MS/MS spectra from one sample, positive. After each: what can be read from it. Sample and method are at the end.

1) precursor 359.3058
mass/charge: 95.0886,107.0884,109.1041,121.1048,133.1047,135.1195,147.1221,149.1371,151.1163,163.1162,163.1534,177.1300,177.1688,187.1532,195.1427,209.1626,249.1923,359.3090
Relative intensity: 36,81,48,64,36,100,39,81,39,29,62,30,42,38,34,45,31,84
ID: No formula scored well. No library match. Elutes at 589 s.

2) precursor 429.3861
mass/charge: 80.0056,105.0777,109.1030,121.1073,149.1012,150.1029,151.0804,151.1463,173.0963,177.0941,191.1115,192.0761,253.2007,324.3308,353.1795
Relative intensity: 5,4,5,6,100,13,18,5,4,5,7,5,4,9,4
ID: Low-mass fragments fit 109.1030 C8H13+. Formula candidates: C25H53N2OS+, score 0.17. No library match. Elutes at 610 s.

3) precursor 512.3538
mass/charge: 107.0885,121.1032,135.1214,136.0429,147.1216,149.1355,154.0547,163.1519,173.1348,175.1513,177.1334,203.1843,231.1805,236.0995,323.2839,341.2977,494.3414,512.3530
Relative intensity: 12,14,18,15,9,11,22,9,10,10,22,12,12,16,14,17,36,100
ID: Mass differences fit H2O to 494.3414. Low-mass fragments fit 121.1032 C9H13+. No formula scored well. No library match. Elutes at 595 s.

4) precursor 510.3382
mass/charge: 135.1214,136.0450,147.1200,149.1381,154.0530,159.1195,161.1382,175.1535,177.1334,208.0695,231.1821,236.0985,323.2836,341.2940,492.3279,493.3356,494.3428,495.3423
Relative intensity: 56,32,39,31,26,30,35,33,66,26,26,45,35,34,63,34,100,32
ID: Mass differences fit H2O to 492.3279. Low-mass fragments fit 149.1381 C5H17N4O+. No formula scored well. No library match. Elutes at 626 s.

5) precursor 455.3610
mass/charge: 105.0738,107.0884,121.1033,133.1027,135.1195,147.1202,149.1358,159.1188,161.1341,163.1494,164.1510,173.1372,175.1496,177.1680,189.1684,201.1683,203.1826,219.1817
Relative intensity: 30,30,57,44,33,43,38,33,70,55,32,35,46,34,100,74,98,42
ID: Low-mass fragments fit 163.1494 C12H19+. No formula scored well. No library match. Elutes at 564 s.

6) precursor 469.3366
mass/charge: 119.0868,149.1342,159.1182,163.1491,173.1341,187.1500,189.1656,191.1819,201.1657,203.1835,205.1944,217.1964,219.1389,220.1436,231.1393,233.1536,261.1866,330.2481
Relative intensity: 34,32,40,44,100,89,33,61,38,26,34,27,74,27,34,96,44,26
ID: Best ion formula, uncertain: C30H45O4+. A better scan would help confirm this. (p = 0.68). Elutes at 536 s.
Assigned peaks: 261.1866 C17H25O2+ | 233.1536 C15H21O2+ | 231.1393 C15H19O2+ | 219.1389 C14H19O2+ | 217.1964 C16H25+ | 205.1944 C15H25+ | 201.1657 C15H21+ | 191.1819 C14H23+ | 189.1656 C14H21+ | 187.1500 C14H19+ | 173.1341 C13H17+ | 163.1491 C12H19+ | 159.1182 C12H15+ | 149.1342 C11H17+ | 119.0868 C9H11+

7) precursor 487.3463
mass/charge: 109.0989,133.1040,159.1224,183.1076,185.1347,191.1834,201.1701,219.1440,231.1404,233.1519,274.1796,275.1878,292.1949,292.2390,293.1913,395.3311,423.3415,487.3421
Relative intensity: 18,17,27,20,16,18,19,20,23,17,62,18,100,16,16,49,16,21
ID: Best ion formula, uncertain: C30H47O5+. A better scan would help confirm this. Some main peaks are unassigned, so the spectrum may be mixed. Elutes at 538 s.

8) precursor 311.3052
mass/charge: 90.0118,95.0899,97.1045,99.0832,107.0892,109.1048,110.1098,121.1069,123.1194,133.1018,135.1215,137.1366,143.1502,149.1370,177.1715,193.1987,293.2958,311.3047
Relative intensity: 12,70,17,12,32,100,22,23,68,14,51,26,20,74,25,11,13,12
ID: Mass differences fit H2O to 293.2958. No formula scored well. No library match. Elutes at 604 s.

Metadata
Sample origin: Homo sapiens
Mass spectrometer: maXis
Study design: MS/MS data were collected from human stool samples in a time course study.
Material: stool
Method: maXis instrument, MS/MS
Title: Human Stool Study from Human Stool
MassIVE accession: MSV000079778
